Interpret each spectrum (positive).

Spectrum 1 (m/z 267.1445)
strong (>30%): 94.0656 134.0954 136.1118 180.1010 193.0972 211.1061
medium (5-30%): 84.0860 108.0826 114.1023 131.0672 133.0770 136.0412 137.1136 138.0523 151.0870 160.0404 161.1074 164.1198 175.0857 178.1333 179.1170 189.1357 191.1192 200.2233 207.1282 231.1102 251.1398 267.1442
Formula candidates: C12H19N4O3+ 0.29. By mass alone: 136.1118 C9H14N+, 94.0656 C6H8N+. Retention 2.9 min.

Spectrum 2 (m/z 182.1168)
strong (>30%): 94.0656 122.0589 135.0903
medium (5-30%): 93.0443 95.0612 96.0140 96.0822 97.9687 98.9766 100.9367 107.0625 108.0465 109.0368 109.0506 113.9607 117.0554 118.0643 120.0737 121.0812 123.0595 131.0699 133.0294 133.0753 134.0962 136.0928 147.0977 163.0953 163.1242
Likely formula C10H15NO2 ([M+H]+, ion C10H16NO2+). Much of the strong signal is not assigned to this ion. Retention 2.9 min.

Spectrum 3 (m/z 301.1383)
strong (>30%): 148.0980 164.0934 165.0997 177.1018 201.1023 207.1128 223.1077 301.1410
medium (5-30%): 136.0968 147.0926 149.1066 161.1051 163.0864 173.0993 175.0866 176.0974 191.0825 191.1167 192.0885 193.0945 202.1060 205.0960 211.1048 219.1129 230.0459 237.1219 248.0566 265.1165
Ion formula probably C13H21N2O6+. A better scan would help confirm this. Retention 2.9 min.
Peak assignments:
m/z 136.0968 C5H14NO3+ (loss of C8H7NO3)
m/z 147.0926 C9H11N2+ (loss of C4H10O6)
m/z 148.0980 C9H12N2+•
m/z 149.1066 C9H13N2+ (loss of C4H8O6)
m/z 163.0864 C9H11N2O+ (loss of C4H10O5)
m/z 164.0934 C9H12N2O+•
m/z 175.0866 C10H11N2O+ (loss of C3H10O5)
m/z 177.1018 C10H13N2O+ (loss of C3H8O5)
m/z 191.0825 C10H11N2O2+ (loss of C3H10O4)
m/z 191.1167 C11H15N2O+ (loss of C2H6O5)
m/z 192.0885 C10H12N2O2+•
m/z 201.1023 C12H13N2O+ (loss of CH8O5)
m/z 205.0960 C11H13N2O2+ (loss of C2H8O4)
m/z 207.1128 C11H15N2O2+ (loss of C2H6O4)
m/z 219.1129 C12H15N2O2+ (loss of CH6O4)
m/z 223.1077 C11H15N2O3+ (loss of C2H6O3)
m/z 237.1219 C12H17N2O3+ (loss of CH2O2 + H2O)
m/z 265.1165 C13H17N2O4+ (loss of 2 H2O)
m/z 301.1410 C13H21N2O6+ precursor

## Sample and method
Organism or sample type: Solanum tuberosum
Acquired on: maXis Impact
Study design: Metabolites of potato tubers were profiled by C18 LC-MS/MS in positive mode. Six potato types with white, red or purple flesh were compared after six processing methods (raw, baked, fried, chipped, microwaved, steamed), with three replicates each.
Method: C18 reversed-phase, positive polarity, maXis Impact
Flesh color: Purple
Strain: Purple Majesty
Treatment: Chips
Material: potato tuber
Project: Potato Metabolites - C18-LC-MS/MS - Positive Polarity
Keywords: Potato metabolites
MassIVE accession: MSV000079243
